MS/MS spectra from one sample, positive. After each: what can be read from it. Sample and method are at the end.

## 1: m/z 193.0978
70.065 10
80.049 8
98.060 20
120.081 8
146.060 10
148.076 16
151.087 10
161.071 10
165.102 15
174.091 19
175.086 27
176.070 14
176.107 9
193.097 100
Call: Best ion formula, uncertain: C10H13N2O2+. RT 2.3 min.
Peak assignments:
- m/z 70.065 C4H8N+
- m/z 80.049 C5H6N+
- m/z 98.060 C5H8NO+ (loss of C5H5NO)
- m/z 120.081 C8H10N+ (loss of C2H3NO2)
- m/z 146.060 C9H8NO+ (loss of CH5NO)
- m/z 148.076 C9H10NO+ (loss of CH3NO)
- m/z 151.087 C8H11N2O+ (loss of C2H2O)
- m/z 161.071 C9H9N2O+ (loss of CH4O)
- m/z 165.102 C9H13N2O+ (loss of CO)
- m/z 175.086 C10H11N2O+ (loss of H2O)
- m/z 176.070 C10H10NO2+ (loss of NH3)
- m/z 193.097 C10H13N2O2+ (precursor)

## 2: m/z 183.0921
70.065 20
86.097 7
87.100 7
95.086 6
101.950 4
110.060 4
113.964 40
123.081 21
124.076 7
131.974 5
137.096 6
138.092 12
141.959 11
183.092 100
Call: Best ion formula, uncertain: C12H11N2+. This spectrum alone may not be enough to confirm it. RT 2.3 min.

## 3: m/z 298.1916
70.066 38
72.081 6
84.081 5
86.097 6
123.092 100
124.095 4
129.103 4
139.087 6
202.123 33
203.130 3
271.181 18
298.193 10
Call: Best ion formula, uncertain: C18H24N3O+. RT 2.3 min.
Peak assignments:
- m/z 70.066 C4H8N+
- m/z 72.081 C4H10N+
- m/z 84.081 C5H10N+
- m/z 86.097 C5H12N+
- m/z 123.092 C7H11N2+
- m/z 129.103 C6H13N2O+
- m/z 139.087 C7H11N2O+
- m/z 202.123 C13H16NO+ (loss of C5H8N2)
- m/z 271.181 C17H23N2O+ (loss of HCN)
- m/z 298.193 C18H24N3O+ (precursor)

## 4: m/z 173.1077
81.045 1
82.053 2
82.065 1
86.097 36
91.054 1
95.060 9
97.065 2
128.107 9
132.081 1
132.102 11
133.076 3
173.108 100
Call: Best ion formula, uncertain: C11H13N2+. RT 2.3 min.

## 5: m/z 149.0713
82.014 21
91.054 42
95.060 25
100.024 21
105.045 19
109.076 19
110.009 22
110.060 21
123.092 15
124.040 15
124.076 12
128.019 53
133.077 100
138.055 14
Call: Best ion formula, uncertain: C8H9N2O+. RT 2.4 min.

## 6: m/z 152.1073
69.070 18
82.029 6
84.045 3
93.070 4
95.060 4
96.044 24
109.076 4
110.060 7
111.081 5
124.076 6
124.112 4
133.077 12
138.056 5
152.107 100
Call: Best ion formula, uncertain: C9H14NO+. RT 2.4 min.
Peak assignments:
- m/z 69.070 C5H9+ (loss of C4H5NO)
- m/z 82.029 C4H4NO+ (loss of C5H10)
- m/z 84.045 C4H6NO+ (loss of C5H8)
- m/z 93.070 C7H9+ (loss of C2H5NO)
- m/z 96.044 C5H6NO+ (loss of C4H8)
- m/z 110.060 C6H8NO+ (loss of C3H6)
- m/z 111.081 C7H11O+ (loss of C2H3N)
- m/z 124.076 C7H10NO+ (loss of C2H4)
- m/z 124.112 C8H14N+ (loss of CO)
- m/z 152.107 C9H14NO+ (precursor)

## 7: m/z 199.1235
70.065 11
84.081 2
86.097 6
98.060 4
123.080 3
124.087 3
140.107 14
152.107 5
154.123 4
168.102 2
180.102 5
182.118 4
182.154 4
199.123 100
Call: Best ion formula, uncertain: C13H15N2+. This ion alone may not settle the call. RT 2.4 min.

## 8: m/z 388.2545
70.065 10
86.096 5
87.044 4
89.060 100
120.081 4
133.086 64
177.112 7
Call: [M+NH4]+ of C16H34O9, probably Octaethylene glycol, OCCOCCOCCOCCOCCOCCOCCOCCO. RT 2.4 min.
Candidates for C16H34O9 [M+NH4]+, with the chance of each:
- Octaethylene glycol, OCCOCCOCCOCCOCCOCCOCCOCCO, p=0.89
- other, p=0.11
Peak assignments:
- m/z 89.060 C4H9O2+ (piece *CCOCCO)
- m/z 133.086 C6H13O3+ (piece *CCOCCOCCO)
- m/z 177.112 C8H17O4+ (piece *CCOCCOCCOCCO)

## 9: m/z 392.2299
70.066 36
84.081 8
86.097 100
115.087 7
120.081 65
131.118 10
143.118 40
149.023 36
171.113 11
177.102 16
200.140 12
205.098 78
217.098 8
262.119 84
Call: Best ion formula, uncertain: C19H30N5O4+. RT 2.4 min.
Peak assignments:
- m/z 70.066 C4H8N+
- m/z 84.081 C5H10N+
- m/z 86.097 C5H12N+
- m/z 115.087 C5H11N2O+
- m/z 120.081 C8H10N+
- m/z 131.118 C6H15N2O+
- m/z 143.118 C7H15N2O+
- m/z 149.023 C8H5O3+
- m/z 171.113 C8H15N2O2+
- m/z 177.102 C10H13N2O+
- m/z 200.140 C9H18N3O2+
- m/z 205.098 C11H13N2O2+
- m/z 217.098 C12H13N2O2+
- m/z 262.119 C13H16N3O3+

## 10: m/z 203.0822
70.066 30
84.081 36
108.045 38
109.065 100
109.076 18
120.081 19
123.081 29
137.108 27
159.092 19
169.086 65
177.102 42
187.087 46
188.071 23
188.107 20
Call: Precursor loses CO2 to 159.092. By mass alone: 159.092 C10H11N2+, 137.108 C8H13N2+, 123.081 C8H11O+, 120.081 C8H10N+, 109.076 C6H9N2+, 109.065 C7H9O+, 108.045 C6H6NO+, 70.066 C4H8N+. RT 2.4 min.

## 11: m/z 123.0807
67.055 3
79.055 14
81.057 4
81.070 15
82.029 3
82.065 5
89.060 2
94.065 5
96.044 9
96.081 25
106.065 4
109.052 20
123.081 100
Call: Ion C8H11O+, likely [M+H]+ of C8H10O; structure open. RT 2.5 min.

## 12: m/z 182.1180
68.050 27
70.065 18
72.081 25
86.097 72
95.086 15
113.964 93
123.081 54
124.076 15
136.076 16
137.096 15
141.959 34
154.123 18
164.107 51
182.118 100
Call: Ion C10H16NO2+, likely [M+H]+ of C10H15NO2; structure open. RT 2.5 min.
Peak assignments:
- m/z 68.050 C4H6N+
- m/z 70.065 C4H8N+
- m/z 72.081 C4H10N+
- m/z 86.097 C5H12N+ (loss of C5H4O2)
- m/z 95.086 C7H11+ (loss of C3H5NO2)
- m/z 123.081 C8H11O+ (loss of C2H5NO)
- m/z 124.076 C7H10NO+ (loss of C3H6O)
- m/z 136.076 C8H10NO+ (loss of C2H6O)
- m/z 137.096 C9H13O+ (loss of CH3NO)
- m/z 154.123 C9H16NO+ (loss of CO)
- m/z 164.107 C10H14NO+ (loss of H2O)
- m/z 182.118 C10H16NO2+ (precursor)

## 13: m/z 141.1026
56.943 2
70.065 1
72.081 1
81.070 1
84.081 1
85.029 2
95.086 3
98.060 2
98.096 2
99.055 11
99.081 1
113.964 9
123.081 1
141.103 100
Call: Ion C7H13N2O+, likely [M+H]+ of C7H12N2O; structure open. RT 2.5 min.
Candidates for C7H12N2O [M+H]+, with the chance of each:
- 4-methyl-5-propan-2-yl-1,3-dihydroimidazol-2-one, Cc1[nH]c(=O)[nH]c1C(C)C, p=0.11
- 4-methyl-5-propan-2-yl-1,3-oxazol-2-amine, Cc1nc(N)oc1C(C)C, p=0.06
- 3-methyl-4-propan-2-yl-1H-imidazol-2-one, CC(C)c1c[nH]c(=O)n1C, p=0.06
- other, p=0.77
Peak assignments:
- m/z 70.065 C4H8N+ (loss of C3H5NO)
- m/z 72.081 C4H10N+ (loss of C3H3NO)
- m/z 81.070 C6H9+ (loss of CH4N2O)
- m/z 84.081 C5H10N+ (loss of C2H3NO)
- m/z 98.060 C5H8NO+ (loss of C2H5N)
- m/z 98.096 C6H12N+ (loss of HNCO)
- m/z 99.055 C4H7N2O+ (loss of C3H6)
- m/z 99.081 C6H11O+ (loss of CH2N2)
- m/z 141.103 C7H13N2O+ (precursor)

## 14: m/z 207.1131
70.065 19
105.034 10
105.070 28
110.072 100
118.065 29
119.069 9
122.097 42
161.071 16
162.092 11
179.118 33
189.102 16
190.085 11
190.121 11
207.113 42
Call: Ion C11H15N2O2+, likely [M+H]+ of C11H14N2O2; structure open. RT 2.5 min.
Peak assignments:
- m/z 70.065 C4H8N+
- m/z 105.034 C7H5O+
- m/z 105.070 C8H9+
- m/z 118.065 C8H8N+ (loss of C3H7NO2)
- m/z 122.097 C8H12N+ (loss of C3H3NO2)
- m/z 161.071 C9H9N2O+ (loss of C2H6O)
- m/z 162.092 C10H12NO+ (loss of CH3NO)
- m/z 179.118 C10H15N2O+ (loss of CO)
- m/z 189.102 C11H13N2O+ (loss of H2O)
- m/z 207.113 C11H15N2O2+ (precursor)

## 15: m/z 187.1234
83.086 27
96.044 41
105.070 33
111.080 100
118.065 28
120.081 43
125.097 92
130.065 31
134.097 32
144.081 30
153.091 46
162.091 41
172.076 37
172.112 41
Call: By mass alone: 172.112 C12H14N+, 144.081 C10H10N+, 134.097 C9H12N+, 130.065 C9H8N+, 120.081 C8H10N+, 118.065 C8H8N+, 105.070 C8H9+, 83.086 C6H11+. RT 2.5 min.

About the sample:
Sample origin: Homo sapiens
Acquired on: Q Exactive
Run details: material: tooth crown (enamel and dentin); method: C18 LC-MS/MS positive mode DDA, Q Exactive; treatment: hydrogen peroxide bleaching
Dataset: phase 3 300 human teeth samples
